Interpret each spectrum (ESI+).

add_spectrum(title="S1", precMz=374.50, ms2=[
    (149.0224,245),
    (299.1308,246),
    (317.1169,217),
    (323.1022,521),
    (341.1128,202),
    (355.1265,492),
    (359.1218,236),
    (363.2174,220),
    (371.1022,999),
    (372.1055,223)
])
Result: Likely siloxane background ion. This scan alone may not settle the call. Elutes at 10.2 min.

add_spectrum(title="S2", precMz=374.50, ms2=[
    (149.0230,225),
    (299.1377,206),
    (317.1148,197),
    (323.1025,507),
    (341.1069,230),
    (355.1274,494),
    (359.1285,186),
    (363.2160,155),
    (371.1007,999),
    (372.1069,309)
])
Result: Likely siloxane background ion. This scan alone may not settle the call. Elutes at 10.2 min.

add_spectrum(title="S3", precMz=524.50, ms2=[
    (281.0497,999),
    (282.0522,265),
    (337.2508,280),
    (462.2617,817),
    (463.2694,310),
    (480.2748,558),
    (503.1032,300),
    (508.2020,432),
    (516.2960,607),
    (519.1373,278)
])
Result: Likely siloxane background ion. This scan alone may not settle the call. Elutes at 10.3 min.

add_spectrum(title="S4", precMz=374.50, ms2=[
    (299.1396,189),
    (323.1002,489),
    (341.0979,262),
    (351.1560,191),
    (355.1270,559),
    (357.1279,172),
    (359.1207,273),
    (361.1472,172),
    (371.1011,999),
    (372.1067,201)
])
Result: Likely siloxane background ion. This scan alone may not settle the call. Elutes at 10.2 min.

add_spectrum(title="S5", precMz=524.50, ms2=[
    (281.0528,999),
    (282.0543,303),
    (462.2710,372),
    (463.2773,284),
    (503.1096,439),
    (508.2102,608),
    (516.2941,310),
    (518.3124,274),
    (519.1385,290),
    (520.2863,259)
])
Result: Likely siloxane background ion. This scan alone may not settle the call. Elutes at 10.2 min.

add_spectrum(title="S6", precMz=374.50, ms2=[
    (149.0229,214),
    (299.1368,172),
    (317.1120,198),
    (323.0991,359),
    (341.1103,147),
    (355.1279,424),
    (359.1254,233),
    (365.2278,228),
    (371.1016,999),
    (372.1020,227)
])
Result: Likely siloxane background ion. This scan alone may not settle the call. Elutes at 10.3 min.

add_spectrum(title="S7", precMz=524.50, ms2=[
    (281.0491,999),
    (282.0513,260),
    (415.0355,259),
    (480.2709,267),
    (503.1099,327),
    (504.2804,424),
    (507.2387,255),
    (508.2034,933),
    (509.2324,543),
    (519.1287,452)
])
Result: Likely siloxane background ion. This scan alone may not settle the call. Elutes at 10.2 min.

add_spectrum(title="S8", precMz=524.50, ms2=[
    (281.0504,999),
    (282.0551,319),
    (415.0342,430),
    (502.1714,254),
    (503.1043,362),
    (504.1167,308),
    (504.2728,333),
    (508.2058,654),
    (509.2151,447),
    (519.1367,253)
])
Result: Likely siloxane background ion. This scan alone may not settle the call. Elutes at 10.2 min.

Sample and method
Source: Homo sapiens
Instrument: TripleTOF 5600+
This injection: material: serum; clinical group: NASH with hepatocellular carcinoma; method: SWATH positive mode
Study: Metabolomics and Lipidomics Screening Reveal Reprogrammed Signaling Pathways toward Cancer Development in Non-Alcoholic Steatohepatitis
Tags: NASH, HCC, Cancer, Metabolomics
